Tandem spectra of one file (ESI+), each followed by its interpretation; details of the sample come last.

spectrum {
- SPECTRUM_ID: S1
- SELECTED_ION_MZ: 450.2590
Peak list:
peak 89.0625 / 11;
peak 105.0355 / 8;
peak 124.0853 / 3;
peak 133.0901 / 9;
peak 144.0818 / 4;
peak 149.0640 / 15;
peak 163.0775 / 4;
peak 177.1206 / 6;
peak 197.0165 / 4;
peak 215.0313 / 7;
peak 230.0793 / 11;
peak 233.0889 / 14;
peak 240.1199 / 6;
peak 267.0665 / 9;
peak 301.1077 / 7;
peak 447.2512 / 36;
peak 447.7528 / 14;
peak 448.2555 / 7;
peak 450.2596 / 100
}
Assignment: Ion formula probably C21H37N3NaO6+. Another ion of the same compound would help confirm this. RT = 228 s

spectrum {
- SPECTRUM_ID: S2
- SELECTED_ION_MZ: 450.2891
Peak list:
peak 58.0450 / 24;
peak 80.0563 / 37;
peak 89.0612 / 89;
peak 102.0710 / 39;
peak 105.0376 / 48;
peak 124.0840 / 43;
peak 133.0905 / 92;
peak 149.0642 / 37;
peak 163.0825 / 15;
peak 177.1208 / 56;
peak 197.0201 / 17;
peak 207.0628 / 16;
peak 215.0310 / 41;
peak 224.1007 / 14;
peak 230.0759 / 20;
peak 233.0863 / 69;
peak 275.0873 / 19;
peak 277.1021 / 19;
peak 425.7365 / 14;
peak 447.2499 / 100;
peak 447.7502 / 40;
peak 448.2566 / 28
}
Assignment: Small ions: 89.0612 C4H9O2+. RT = 228 s

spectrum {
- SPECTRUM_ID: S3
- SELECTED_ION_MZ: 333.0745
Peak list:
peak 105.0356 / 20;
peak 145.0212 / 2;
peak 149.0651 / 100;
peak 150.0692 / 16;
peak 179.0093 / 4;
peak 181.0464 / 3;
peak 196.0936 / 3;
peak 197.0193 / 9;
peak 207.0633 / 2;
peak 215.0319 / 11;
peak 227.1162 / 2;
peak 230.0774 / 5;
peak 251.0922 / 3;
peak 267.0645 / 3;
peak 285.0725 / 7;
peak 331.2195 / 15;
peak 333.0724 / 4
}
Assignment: Ranked ion formulas (unconfirmed): C12H17N2O7S+ (score 0.12, explains 88%). RT = 233 s

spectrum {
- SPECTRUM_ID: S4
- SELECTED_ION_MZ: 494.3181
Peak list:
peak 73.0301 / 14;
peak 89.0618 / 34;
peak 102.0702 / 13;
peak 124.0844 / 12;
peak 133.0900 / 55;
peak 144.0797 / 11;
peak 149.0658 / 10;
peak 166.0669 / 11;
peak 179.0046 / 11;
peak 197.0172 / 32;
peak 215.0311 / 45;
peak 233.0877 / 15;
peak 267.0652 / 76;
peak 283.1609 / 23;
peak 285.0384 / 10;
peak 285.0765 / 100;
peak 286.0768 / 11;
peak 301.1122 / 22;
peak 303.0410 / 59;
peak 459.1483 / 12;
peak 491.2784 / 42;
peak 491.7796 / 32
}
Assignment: Small ions: 89.0618 C4H9O2+, 73.0301 C3H5O2+. RT = 235 s

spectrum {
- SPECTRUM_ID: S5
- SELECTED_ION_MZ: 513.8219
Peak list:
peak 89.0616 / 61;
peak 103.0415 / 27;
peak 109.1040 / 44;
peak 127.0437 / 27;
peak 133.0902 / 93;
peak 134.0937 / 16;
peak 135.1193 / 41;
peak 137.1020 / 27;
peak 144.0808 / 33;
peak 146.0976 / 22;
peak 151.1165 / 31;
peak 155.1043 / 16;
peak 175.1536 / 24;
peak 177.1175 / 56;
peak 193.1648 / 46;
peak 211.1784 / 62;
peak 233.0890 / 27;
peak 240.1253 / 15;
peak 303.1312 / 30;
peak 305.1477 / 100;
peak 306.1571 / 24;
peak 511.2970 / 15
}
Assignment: Small ions: 89.0616 C4H9O2+. RT = 236 s

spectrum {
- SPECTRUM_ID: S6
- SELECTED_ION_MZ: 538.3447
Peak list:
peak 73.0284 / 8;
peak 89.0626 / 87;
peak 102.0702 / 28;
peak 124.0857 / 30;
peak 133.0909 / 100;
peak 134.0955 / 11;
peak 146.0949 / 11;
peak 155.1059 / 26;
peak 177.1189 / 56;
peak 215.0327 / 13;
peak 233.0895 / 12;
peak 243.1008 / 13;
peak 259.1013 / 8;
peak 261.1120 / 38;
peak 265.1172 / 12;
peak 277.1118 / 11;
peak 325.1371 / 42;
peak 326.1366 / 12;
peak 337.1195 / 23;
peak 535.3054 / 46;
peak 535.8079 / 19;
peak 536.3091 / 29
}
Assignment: Small ions: 73.0284 C3H5O2+. RT = 240 s

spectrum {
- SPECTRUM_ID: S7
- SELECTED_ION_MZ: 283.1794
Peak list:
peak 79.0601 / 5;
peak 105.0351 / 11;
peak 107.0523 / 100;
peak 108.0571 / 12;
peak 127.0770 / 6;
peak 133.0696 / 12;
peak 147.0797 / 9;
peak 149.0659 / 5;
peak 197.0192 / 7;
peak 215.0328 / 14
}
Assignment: Ranked ion formulas (unconfirmed): C10H27N4O3S+ (score 0.23, explains 83%). RT = 245 s

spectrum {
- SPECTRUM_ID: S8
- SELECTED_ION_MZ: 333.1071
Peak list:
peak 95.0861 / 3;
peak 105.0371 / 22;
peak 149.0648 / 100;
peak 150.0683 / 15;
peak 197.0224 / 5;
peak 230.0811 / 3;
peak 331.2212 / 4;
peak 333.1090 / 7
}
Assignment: Ion formula probably C19H18NaO4+. Another ion of the same compound would help confirm this. Much of the strong signal is not assigned to this ion. RT = 260 s

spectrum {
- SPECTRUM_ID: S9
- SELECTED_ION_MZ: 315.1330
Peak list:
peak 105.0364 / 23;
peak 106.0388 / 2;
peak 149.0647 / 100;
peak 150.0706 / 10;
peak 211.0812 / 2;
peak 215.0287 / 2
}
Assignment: Ion formula probably C17H19N2O4+. This scan alone may not settle the call. Much of the strong signal is not assigned to this ion. RT = 262 s

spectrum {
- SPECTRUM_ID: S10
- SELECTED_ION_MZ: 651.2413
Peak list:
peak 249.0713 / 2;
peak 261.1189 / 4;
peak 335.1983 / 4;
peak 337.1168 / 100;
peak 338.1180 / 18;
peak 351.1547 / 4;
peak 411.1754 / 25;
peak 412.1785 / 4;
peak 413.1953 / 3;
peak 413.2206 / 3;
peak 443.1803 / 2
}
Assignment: Ion formula probably C34H36N4NaO8+. RT = 265 s

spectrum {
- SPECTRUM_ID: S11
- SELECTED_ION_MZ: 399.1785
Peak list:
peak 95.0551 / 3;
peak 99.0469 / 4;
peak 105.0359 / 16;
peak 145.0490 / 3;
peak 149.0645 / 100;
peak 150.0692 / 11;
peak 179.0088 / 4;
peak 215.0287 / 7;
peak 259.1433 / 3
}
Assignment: Ion formula probably C23H27O6+. This scan alone may not settle the call. Much of the strong signal is not assigned to this ion. RT = 268 s

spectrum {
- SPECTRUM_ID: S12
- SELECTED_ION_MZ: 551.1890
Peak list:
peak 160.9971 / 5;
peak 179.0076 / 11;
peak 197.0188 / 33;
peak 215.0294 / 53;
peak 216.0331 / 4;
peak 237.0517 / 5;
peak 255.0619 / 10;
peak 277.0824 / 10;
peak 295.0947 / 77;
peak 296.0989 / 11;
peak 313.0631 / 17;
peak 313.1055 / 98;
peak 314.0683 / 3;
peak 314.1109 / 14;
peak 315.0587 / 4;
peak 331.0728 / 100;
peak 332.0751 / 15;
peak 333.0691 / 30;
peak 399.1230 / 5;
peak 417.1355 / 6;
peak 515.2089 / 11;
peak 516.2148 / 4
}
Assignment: Precursor loses HCl to 515.2089. Ranked ion formulas (unconfirmed): C25H31N2O12+ (score 0.10, explains 94%). RT = 277 s

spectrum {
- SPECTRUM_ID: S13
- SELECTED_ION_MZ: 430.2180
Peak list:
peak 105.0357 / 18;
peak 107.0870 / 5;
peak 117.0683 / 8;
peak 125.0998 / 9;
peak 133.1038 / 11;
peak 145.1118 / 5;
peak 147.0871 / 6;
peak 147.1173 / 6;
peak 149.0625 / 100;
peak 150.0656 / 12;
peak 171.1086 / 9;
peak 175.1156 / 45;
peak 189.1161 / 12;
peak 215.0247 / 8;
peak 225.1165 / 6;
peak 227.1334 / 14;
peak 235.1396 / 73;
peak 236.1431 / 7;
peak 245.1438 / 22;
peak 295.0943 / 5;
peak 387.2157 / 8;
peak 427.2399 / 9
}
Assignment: Small ions: 107.0870 C8H11+. Ranked ion formulas (unconfirmed): C23H32N3O3S+ (score 0.11, explains 86%). RT = 287 s

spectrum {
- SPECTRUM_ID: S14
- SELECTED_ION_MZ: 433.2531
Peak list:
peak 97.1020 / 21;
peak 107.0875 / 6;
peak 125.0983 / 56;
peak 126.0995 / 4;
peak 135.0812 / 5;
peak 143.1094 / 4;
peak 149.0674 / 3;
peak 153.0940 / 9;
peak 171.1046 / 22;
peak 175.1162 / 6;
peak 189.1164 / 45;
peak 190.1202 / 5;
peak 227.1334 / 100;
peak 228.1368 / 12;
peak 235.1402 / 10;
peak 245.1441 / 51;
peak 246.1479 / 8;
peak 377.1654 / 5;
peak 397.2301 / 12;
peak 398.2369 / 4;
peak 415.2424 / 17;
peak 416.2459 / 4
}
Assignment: Precursor loses H2O to 415.2424, 2 H2O to 397.2301. Small ions: 107.0875 C8H11+, 97.1020 C7H13+. RT = 293 s

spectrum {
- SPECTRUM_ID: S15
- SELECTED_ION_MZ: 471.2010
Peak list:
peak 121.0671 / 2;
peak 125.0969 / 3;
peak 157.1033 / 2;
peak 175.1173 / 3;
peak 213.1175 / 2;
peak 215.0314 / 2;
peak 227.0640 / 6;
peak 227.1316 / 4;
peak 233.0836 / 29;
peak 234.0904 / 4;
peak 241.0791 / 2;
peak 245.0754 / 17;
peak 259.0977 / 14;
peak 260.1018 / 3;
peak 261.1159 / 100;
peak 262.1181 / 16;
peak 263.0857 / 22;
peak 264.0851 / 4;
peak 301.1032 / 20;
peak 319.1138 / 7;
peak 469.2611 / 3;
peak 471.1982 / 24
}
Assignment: Ion formula probably C24H32NaO8+. This scan alone may not settle the call. Much of the strong signal is not assigned to this ion. RT = 293 s

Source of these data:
Sample origin: Homo sapiens
MS platform: maXis
Preparation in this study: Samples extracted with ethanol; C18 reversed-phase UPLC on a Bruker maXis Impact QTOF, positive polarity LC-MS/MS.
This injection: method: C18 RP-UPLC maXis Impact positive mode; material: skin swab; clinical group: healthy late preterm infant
